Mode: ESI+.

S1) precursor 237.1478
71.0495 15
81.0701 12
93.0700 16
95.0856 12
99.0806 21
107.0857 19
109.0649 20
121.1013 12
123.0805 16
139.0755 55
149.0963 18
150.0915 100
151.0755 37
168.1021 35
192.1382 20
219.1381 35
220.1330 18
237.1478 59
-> Ion C14H21O3+, likely [M+H]+ of C14H20O3; structure open. Estimated probability 0.86. Eluted at 2.5 min.
Peak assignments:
  71.0495 C4H7O+
  81.0701 C6H9+
  93.0700 C7H9+
  95.0856 C7H11+
  99.0806 C6H11O+
  107.0857 C8H11+
  109.0649 C7H9O+
  121.1013 C9H13+
  139.0755 C8H11O2+
  149.0963 C10H13O+
  151.0755 C9H11O2+
  219.1381 C14H19O2+
  237.1478 precursor

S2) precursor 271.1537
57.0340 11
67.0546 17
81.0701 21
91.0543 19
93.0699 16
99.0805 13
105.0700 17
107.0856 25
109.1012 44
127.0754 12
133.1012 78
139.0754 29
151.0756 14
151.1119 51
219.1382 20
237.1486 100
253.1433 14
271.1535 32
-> Tentative composition C14H23O5+. A better scan would help confirm this. Estimated probability 0.70. Eluted at 2.5 min.
Peak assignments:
  57.0340 C3H5O+
  67.0546 C5H7+
  81.0701 C6H9+
  91.0543 C7H7+
  93.0699 C7H9+
  99.0805 C6H11O+
  105.0700 C8H9+
  107.0856 C8H11+
  109.1012 C8H13+
  127.0754 C7H11O2+
  133.1012 C10H13+
  139.0754 C8H11O2+
  151.0756 C9H11O2+
  151.1119 C10H15O+
  253.1433 C14H21O4+
  271.1535 precursor

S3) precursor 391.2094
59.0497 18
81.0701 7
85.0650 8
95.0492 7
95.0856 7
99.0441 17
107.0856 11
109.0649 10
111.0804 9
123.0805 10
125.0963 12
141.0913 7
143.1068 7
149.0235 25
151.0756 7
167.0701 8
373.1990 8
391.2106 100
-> Tentative composition C22H31O6+. A better scan would help confirm this. Estimated probability 0.68. Eluted at 2.6 min.
Peak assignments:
  59.0497 C3H7O+
  81.0701 C6H9+
  85.0650 C5H9O+
  95.0492 C6H7O+
  95.0856 C7H11+
  99.0441 C5H7O2+
  107.0856 C8H11+
  109.0649 C7H9O+
  111.0804 C7H11O+
  141.0913 C8H13O2+
  143.1068 C8H15O2+
  149.0235 C8H5O3+
  151.0756 C9H11O2+
  167.0701 C9H11O3+
  373.1990 C22H29O5+
  391.2106 precursor

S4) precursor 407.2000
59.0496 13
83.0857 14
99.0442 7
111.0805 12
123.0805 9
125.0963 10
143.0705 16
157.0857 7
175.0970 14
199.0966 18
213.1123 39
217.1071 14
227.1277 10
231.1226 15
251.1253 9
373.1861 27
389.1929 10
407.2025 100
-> Small ions: 83.0857 C6H11+, 59.0496 C3H7O+. No confident formula. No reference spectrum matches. Eluted at 2.6 min.

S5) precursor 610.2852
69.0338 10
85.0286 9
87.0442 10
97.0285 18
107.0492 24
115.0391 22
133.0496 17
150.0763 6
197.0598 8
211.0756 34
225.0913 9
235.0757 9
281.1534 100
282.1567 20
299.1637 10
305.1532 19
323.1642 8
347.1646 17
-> Tentatively Aceroside III, OCC1(O)COC(OCC2OC(OC3CCCCc4ccc(O)c(c4)Oc4ccc(cc4)CC3)C(O)C(O)C2O)C1O or a related isomer (C30H40O12, [M+NH4]+). Estimated probability 0.52. Eluted at 2.6 min.
Peak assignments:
  69.0338 C4H5O+
  85.0286 C4H5O2+
  87.0442 C4H7O2+
  97.0285 C5H5O2+
  107.0492 C7H7O+
  115.0391 C5H7O3+
  133.0496 C5H9O4+
  150.0763 C5H12NO4+
  197.0598 C13H9O2+
  211.0756 C14H11O2+
  225.0913 C15H13O2+
  235.0757 C16H11O2+
  281.1534 C19H21O2+
  299.1637 C19H23O3+
  305.1532 C21H21O2+
  323.1642 C21H23O3+
Structure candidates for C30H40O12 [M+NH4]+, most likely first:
  Aceroside III, OCC1(O)COC(OCC2OC(OC3CCCCc4ccc(O)c(c4)Oc4ccc(cc4)CC3)C(O)C(O)C2O)C1O: 34%
  OCC1(O)COC(OCC2OC(OC3CCCCc4ccc(O)c(c4)Oc4cccc(c4)CC3)C(O)C(O)C2O)C1O: 13%
  other: 53%

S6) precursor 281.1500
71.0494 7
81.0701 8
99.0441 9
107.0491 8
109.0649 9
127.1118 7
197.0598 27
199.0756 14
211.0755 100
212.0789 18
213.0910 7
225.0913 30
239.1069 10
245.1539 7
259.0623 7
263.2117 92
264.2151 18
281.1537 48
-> Small ions: 81.0701 C6H9+. No confident formula. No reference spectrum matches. Eluted at 2.6 min.

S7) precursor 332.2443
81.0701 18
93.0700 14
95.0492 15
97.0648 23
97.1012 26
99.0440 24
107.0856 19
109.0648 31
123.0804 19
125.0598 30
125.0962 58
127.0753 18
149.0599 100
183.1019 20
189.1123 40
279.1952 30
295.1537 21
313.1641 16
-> Tentative composition C17H34NO5+. A better scan would help confirm this. Estimated probability 0.73. Eluted at 2.6 min.
Peak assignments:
  81.0701 C6H9+
  93.0700 C7H9+
  95.0492 C6H7O+
  97.0648 C6H9O+
  97.1012 C7H13+
  99.0440 C5H7O2+
  107.0856 C8H11+
  109.0648 C7H9O+
  125.0598 C7H9O2+
  127.0753 C7H11O2+
  149.0599 C9H9O2+
  189.1123 C9H17O4+
  279.1952 C17H27O3+

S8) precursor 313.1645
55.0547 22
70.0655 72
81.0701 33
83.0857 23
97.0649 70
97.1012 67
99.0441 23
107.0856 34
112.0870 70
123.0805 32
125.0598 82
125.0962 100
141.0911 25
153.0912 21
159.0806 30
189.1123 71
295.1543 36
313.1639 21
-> Mass differences fit H2O to 295.1543. Small ions: 107.0856 C8H11+, 97.1012 C7H13+, 83.0857 C6H11+, 81.0701 C6H9+, 70.0655 C4H8N+, 55.0547 C4H7+. Possible markers: 70.0655 (proline immonium). No confident formula. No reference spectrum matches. Eluted at 2.6 min.

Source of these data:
Sample origin: Homo sapiens
Acquired on: Q Exactive
Sample: time: day 9; extract: ethanol-water (9:1); method: C18 reverse phase, positive ESI, Q Exactive; material: oral cavity swab
Accession: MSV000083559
